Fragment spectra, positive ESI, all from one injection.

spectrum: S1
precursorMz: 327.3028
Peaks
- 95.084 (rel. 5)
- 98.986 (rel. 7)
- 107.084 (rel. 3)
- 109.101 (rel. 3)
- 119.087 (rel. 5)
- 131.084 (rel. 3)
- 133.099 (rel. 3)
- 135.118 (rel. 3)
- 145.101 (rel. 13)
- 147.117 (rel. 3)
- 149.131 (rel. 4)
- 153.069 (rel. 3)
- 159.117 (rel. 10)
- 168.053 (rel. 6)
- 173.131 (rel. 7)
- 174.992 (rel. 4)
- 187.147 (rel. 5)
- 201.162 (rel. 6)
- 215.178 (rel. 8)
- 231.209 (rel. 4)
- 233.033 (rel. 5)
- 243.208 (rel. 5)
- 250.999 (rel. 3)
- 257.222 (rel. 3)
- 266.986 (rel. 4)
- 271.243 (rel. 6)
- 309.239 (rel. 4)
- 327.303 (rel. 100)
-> Low-mass fragments fit 159.117 C12H15+, 147.117 C11H15+, 145.101 C11H13+, 109.101 C8H13+. Candidate ion formulas, none certain: C24H39+ (54% of fragment height). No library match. Elutes at 10.9 min.

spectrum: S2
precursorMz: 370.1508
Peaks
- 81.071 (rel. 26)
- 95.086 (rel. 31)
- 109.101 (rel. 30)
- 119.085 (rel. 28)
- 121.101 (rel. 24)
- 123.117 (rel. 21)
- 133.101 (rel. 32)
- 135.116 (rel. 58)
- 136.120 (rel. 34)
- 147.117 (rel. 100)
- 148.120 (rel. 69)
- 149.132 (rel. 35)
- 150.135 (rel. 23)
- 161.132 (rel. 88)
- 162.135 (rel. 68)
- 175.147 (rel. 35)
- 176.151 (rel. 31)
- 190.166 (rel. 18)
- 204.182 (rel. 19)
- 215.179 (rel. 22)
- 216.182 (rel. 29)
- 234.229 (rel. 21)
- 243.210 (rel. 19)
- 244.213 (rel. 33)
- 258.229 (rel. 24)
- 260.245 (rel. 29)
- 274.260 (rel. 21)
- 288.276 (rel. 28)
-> Low-mass fragments fit 161.132 C12H17+, 149.132 C11H17+, 147.117 C11H15+, 135.116 C10H15+, 133.101 C10H13+, 123.117 C9H15+, 121.101 C9H13+, 119.085 C9H11+, 109.101 C8H13+, 95.086 C7H11+. Formula: undetermined. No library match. Elutes at 11.0 min.

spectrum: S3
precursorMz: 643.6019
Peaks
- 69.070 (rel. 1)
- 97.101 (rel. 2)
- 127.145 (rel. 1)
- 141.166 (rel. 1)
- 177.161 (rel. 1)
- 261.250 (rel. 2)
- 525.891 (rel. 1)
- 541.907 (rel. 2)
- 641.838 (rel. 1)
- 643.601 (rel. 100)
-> Low-mass fragments fit 97.101 C7H13+, 69.070 C5H9+. Formula: undetermined. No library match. Elutes at 11.3 min.

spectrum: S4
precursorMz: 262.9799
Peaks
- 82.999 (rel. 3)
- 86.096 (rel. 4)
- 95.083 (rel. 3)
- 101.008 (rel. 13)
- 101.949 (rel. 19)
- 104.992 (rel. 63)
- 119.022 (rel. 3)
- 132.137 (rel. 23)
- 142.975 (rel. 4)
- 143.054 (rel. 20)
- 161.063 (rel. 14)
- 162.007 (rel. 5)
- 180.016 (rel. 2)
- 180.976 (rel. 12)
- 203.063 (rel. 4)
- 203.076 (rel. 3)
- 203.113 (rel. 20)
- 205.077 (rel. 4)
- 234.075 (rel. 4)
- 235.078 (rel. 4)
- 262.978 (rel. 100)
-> Formula: undetermined. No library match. Elutes at 11.4 min.

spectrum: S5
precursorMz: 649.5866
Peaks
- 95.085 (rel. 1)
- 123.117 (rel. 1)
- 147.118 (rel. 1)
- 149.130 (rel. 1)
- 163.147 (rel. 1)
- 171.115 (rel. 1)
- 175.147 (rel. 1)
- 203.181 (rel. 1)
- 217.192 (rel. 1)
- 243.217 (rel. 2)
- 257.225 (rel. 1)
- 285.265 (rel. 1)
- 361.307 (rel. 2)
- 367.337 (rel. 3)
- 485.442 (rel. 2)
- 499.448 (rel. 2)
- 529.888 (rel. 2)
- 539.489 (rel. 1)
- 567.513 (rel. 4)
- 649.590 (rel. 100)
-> Candidate ion formulas, none certain: C40H77N2O4+ (78% of fragment height). Assuming C40H77N2O4+: fragment formulas: 567.513 C39H67O2+, 499.448 C29H59N2O4+, 257.225 C19H29+, 217.192 C11H25N2O2+, 175.147 C13H19+, 171.115 C13H15+, 163.147 C12H19+, 147.118 C11H15+, 123.117 C9H15+, 95.085 C7H11+. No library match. Elutes at 11.6 min.

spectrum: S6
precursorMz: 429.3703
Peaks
- 88.112 (rel. 3)
- 135.080 (rel. 1) <C9H11O+>
- 139.073 (rel. 1)
- 149.024 (rel. 4)
- 149.096 (rel. 4) <C10H13O+>
- 163.110 (rel. 4)
- 165.090 (rel. 24) <C10H13O2+>
- 173.098 (rel. 1)
- 175.113 (rel. 2)
- 177.089 (rel. 2) <C11H13O2+>
- 177.125 (rel. 1)
- 191.106 (rel. 4) <C12H15O2+>
- 201.126 (rel. 1) <C14H17O+>
- 205.120 (rel. 5) <C13H17O2+>
- 219.133 (rel. 2)
- 233.150 (rel. 2)
- 262.978 (rel. 1)
- 289.219 (rel. 1)
- 296.289 (rel. 1)
- 310.282 (rel. 3)
- 321.208 (rel. 1)
- 341.016 (rel. 1)
- 369.159 (rel. 1)
- 369.229 (rel. 2)
- 371.163 (rel. 7)
- 401.339 (rel. 3) <C27H45O2+ (C2H4 lost)>
- 411.360 (rel. 3) <C29H47O+ (H2O lost)>
- 429.372 (rel. 100) <C29H49O2+ precursor>
-> Tentative composition C29H49O2+. (p = 0.74). Elutes at 11.7 min.

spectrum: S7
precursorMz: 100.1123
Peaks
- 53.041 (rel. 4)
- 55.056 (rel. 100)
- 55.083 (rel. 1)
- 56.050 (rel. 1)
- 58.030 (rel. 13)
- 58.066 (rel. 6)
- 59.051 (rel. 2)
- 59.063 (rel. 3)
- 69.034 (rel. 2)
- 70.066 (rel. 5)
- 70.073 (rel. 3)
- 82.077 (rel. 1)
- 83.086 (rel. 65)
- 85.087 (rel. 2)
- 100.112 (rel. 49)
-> The ion is C6H14N+. Elutes at 11.7 min.

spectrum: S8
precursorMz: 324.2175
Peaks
- 80.947 (rel. 15)
- 86.099 (rel. 6)
- 88.112 (rel. 6) <C5H14N+>
- 102.129 (rel. 6)
- 104.991 (rel. 6)
- 115.077 (rel. 6)
- 149.022 (rel. 100) <C8H5O3+ (C10H25NO lost)>
- 169.086 (rel. 10) <C9H13O3+ (C9H17NO lost)>
- 175.105 (rel. 8)
- 205.085 (rel. 27)
- 210.927 (rel. 10)
- 223.106 (rel. 10)
- 238.853 (rel. 14)
- 247.241 (rel. 7)
- 262.984 (rel. 9)
- 263.892 (rel. 7)
- 263.982 (rel. 25)
- 264.018 (rel. 8)
- 264.099 (rel. 7)
- 264.999 (rel. 15)
- 266.970 (rel. 7)
- 279.159 (rel. 71) <C16H23O4+ (C2H7N lost)>
- 289.204 (rel. 11) <C18H27NO2+•>
- 305.893 (rel. 6)
- 306.206 (rel. 6) <C18H28NO3+ (H2O lost)>
- 306.258 (rel. 6)
- 307.259 (rel. 18)
- 324.219 (rel. 84) <C18H30NO4+ precursor>
-> Tentative composition C18H30NO4+. Class: Benzene and substituted derivatives. (p = 0.82). Elutes at 12.0 min.

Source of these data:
Source: Homo sapiens
Preparation in this study: Serum lipid extraction.
Material: serum
Method: LC-QTOF positive mode
Clinical group: secondary progressive multiple sclerosis
Study: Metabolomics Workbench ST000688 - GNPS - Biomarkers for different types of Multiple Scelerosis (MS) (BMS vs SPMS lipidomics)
